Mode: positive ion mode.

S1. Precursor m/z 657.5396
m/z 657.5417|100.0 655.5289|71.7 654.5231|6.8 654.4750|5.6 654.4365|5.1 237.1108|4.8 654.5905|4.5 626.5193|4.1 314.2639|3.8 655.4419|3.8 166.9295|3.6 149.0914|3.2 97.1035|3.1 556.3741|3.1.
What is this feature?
Ion formula probably C40H74NaO5+. This scan alone may not settle the call. Retention 12.7 min.

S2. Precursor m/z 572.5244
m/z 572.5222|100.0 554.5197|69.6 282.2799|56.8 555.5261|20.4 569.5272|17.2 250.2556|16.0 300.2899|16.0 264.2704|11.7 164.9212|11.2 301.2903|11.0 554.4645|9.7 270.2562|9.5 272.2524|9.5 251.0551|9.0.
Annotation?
The ion is C34H70NO5+. Retention 12.9 min.

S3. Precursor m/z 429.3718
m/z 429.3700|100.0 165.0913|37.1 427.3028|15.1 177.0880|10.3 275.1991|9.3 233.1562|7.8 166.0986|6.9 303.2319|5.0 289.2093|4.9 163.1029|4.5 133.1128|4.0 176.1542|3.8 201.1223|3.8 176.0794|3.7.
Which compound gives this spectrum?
No confident formula. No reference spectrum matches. Retention 12.9 min.

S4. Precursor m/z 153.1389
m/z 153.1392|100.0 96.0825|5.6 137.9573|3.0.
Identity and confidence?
Ion formula probably C9H17N2+. This scan alone may not settle the call. Retention 12.9 min.

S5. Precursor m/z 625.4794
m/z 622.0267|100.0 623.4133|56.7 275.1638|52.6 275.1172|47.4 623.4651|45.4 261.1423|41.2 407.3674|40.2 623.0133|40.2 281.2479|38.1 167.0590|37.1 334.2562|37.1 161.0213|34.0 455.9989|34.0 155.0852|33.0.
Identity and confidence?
Ion formula probably C38H66NaO5+. Another ion of the same compound would help confirm this. Retention 12.9 min.

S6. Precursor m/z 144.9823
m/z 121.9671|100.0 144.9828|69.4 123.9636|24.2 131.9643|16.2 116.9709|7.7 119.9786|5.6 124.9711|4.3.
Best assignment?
Reads as inorganic or metal-containing ion. Estimated probability 0.80. Retention 13.1 min.

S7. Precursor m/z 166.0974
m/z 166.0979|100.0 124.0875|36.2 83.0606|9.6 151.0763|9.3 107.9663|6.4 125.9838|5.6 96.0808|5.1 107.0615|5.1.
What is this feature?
Likely formula C8H11N3O ([M+H]+, ion C8H12N3O+). Estimated probability 0.71. Retention 13.1 min.
Peak formulas, by exact mass: m/z 83.0606 C4H7N2+; m/z 96.0808 C6H10N+; m/z 124.0875 C6H10N3+; m/z 166.0979 C8H12N3O+ (precursor)
Candidates for C8H11N3O [M+H]+, with the chance of each: 0.06 CC(=O)Nc1cc(C)cc(N)n1 (in silico); 0.03 CC(=O)Nc1ccc(C)c(N)n1 (in silico); 0.03 CC(=O)Nc1nc(N)ccc1C (in silico); 0.88 none of these

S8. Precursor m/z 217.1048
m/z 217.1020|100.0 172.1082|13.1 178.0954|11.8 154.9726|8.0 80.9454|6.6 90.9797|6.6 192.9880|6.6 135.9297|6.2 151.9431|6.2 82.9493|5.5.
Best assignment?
Reads as inorganic or metal-containing ion. This scan alone may not settle the call. Estimated probability 0.78. Retention 13.1 min.

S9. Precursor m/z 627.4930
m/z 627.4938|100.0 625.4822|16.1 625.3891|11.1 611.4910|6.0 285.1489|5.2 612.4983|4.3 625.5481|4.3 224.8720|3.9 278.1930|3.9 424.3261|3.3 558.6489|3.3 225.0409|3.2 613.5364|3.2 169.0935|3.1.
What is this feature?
Ion formula probably C38H68NaO5+. This scan alone may not settle the call. Retention 13.2 min.

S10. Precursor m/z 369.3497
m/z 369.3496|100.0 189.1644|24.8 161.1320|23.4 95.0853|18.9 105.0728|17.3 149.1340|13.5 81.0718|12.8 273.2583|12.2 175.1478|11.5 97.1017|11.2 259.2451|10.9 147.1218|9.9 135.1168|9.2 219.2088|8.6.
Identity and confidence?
The ion is C27H45+. This scan alone may not settle the call. Retention 13.2 min.

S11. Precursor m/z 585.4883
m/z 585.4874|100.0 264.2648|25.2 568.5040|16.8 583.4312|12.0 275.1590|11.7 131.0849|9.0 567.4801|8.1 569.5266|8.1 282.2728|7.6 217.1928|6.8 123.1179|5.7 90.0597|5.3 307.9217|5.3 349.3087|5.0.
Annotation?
The ion is C38H65O4+. This scan alone may not settle the call. Retention 13.3 min.

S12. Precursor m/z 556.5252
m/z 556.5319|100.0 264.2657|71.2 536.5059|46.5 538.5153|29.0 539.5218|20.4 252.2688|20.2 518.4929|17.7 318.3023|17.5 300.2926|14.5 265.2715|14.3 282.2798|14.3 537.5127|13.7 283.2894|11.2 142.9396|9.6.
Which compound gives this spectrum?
Precursor loses H2O to 538.5153. No confident formula. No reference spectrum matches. Retention 13.3 min.

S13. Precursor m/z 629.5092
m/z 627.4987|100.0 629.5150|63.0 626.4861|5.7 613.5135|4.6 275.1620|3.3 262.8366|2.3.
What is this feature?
The ion is C38H70NaO5+. Another ion of the same compound would help confirm this. Retention 13.3 min.

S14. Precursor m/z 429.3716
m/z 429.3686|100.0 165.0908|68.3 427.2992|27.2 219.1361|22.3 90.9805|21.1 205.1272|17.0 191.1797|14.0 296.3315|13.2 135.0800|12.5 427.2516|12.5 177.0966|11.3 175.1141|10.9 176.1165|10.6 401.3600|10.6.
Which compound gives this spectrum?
No confident formula. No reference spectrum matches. Retention 13.5 min.

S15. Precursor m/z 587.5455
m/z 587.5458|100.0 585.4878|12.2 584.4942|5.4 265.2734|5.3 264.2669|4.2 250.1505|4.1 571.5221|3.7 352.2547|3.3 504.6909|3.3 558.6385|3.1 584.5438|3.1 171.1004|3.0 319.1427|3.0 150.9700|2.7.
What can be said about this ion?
Ion formula probably C36H72N2NaO2+. Another ion of the same compound would help confirm this. Retention 13.5 min.

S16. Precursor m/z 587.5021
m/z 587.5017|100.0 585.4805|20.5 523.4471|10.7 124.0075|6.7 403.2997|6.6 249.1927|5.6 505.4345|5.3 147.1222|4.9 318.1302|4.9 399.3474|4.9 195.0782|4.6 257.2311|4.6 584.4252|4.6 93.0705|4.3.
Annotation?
Ion formula probably C38H67O4+. Retention 13.6 min.

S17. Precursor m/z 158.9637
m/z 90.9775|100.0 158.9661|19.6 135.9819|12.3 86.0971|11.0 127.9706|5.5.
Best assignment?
Reads as inorganic or metal-containing ion. Estimated probability 0.65. Retention 13.7 min.

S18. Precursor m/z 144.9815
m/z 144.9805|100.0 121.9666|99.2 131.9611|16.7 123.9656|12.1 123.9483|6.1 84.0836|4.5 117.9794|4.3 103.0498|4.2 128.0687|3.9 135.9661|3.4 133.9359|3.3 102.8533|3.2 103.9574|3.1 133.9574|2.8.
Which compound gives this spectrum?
Reads as inorganic or metal-containing ion. Estimated probability 0.80. Retention 13.7 min.

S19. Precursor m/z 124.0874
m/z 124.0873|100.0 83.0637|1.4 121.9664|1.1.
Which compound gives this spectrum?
Ion formula probably C6H10N3+. This scan alone may not settle the call. Retention 13.7 min.

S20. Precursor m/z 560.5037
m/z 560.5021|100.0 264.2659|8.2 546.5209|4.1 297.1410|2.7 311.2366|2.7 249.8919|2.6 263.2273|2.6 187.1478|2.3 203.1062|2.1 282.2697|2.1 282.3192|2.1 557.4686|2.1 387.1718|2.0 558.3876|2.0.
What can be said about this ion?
The ion is C36H66NO3+. This scan alone may not settle the call. Retention 13.8 min.

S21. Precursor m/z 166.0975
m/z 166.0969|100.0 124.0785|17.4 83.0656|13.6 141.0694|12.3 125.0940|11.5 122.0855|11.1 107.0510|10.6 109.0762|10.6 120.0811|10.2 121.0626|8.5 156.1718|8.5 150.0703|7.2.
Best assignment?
The ion is C8H12N3O+. This scan alone may not settle the call. Retention 13.8 min.

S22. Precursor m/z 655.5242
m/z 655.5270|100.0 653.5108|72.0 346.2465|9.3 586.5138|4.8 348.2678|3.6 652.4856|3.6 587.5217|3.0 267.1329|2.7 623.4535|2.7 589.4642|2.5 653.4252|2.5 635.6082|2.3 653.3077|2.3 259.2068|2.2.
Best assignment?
Reads as inorganic or metal-containing ion. Estimated probability 0.80. Retention 13.8 min.

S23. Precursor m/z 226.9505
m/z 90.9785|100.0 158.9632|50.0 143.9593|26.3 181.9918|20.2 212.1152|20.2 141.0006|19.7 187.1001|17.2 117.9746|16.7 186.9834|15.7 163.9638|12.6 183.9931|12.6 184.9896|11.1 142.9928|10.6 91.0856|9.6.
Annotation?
Reads as inorganic or metal-containing ion. This scan alone may not settle the call. Estimated probability 0.76. Retention 13.9 min.

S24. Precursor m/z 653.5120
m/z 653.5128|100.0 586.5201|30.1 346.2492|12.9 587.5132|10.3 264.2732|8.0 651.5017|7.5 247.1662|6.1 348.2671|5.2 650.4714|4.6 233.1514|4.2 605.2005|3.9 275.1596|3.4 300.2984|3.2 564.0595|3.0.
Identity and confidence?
Ion formula probably C40H70NaO5+. Another ion of the same compound would help confirm this. Retention 13.9 min.

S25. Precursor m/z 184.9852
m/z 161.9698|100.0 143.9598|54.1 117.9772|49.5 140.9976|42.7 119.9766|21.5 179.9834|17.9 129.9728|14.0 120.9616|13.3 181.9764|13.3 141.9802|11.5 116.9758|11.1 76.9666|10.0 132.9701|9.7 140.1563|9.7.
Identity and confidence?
Reads as inorganic or metal-containing ion. Estimated probability 0.80. Retention 14.1 min.

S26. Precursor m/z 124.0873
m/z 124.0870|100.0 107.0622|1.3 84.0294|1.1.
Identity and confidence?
Ion formula probably C6H10N3+. This scan alone may not settle the call. Retention 14.1 min.

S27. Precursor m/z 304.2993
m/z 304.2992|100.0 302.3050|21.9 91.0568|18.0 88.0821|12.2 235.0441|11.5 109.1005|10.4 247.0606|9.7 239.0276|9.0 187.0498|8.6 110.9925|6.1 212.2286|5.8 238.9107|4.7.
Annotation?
Ion formula probably C21H38N+. This scan alone may not settle the call. Retention 14.1 min.

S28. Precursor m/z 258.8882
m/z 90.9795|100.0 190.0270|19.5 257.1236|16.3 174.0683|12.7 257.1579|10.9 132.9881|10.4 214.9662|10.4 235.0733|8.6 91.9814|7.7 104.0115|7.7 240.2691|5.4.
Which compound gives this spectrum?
Probably not a sample metabolite as such: salt cluster ion, CH5O4Cl2Na3K+. This scan alone may not settle the call. Estimated probability 0.94. Retention 14.2 min.

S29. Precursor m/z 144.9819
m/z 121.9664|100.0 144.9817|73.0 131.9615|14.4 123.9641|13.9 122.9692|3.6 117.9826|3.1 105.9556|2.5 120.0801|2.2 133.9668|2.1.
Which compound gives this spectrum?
Reads as inorganic or metal-containing ion. Estimated probability 0.80. Retention 14.2 min.

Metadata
Sample origin: Mus musculus
Acquired on: maXis
Preparation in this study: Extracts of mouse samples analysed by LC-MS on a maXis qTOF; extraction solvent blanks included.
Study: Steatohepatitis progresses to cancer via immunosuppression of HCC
Tags: HCC, NAFLD, NASH
